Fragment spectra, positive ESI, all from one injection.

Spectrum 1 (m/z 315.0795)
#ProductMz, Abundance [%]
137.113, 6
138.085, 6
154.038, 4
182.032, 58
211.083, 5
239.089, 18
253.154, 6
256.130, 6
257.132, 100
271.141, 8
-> Ion formula probably C10H16N2NaO8+. This scan alone may not settle the call. Much of the strong signal is not assigned to this ion. RT = 3.1 min

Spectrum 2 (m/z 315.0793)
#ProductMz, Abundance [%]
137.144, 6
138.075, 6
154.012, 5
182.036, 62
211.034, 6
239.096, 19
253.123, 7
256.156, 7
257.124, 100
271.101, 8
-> Ion formula probably C10H16N2NaO8+. This scan alone may not settle the call. Much of the strong signal is not assigned to this ion. RT = 3.2 min

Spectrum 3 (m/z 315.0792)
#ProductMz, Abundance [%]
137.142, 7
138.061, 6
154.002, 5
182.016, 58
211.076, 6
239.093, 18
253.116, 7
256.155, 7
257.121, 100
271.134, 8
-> Ion formula probably C10H16N2NaO8+. This scan alone may not settle the call. Much of the strong signal is not assigned to this ion. RT = 3.2 min

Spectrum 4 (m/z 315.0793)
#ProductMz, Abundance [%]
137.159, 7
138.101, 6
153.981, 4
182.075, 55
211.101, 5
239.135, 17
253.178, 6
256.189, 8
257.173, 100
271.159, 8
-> Ion formula probably C10H16N2NaO8+. This scan alone may not settle the call. Much of the strong signal is not assigned to this ion. RT = 3.2 min

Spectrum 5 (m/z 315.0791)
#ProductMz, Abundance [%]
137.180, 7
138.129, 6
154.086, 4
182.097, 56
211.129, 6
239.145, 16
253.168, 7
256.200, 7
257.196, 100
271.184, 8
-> Ion formula probably C10H16N2NaO8+. This scan alone may not settle the call. Much of the strong signal is not assigned to this ion. RT = 3.2 min

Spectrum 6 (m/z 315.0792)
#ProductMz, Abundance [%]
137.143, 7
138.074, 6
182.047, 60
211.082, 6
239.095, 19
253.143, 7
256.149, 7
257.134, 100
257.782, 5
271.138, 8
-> Ion formula probably C10H16N2NaO8+. Much of the strong signal is not assigned to this ion. RT = 3.2 min

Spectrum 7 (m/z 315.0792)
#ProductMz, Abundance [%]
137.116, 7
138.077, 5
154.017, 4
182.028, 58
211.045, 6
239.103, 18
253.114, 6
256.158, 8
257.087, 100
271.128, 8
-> Likely EDTA, O=C(O)CN(CCN(CC(=O)O)CC(=O)O)CC(=O)O (C10H16N2O8, [M+Na]+). This scan alone may not settle the call. RT = 3.2 min.
Chance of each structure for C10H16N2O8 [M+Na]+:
- EDTA, O=C(O)CN(CCN(CC(=O)O)CC(=O)O)CC(=O)O 82%
- other 18%
Peak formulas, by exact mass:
- m/z 138.077 C4H12NO4+
- m/z 182.028 C4H8NO7+
- m/z 211.045 C6H11O8+

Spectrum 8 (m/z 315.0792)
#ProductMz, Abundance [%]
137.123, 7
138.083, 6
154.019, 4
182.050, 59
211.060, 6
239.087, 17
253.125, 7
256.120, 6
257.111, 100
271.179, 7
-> Composition C10H16N2NaO8+; not identified further. This scan alone may not settle the call. Much of the strong signal is not assigned to this ion. RT = 3.2 min

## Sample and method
Sample origin: Homo sapiens
MS platform: LTQ Orbitrap Velos (Thermo Scientific)
Material: maternal plasma
Dataset: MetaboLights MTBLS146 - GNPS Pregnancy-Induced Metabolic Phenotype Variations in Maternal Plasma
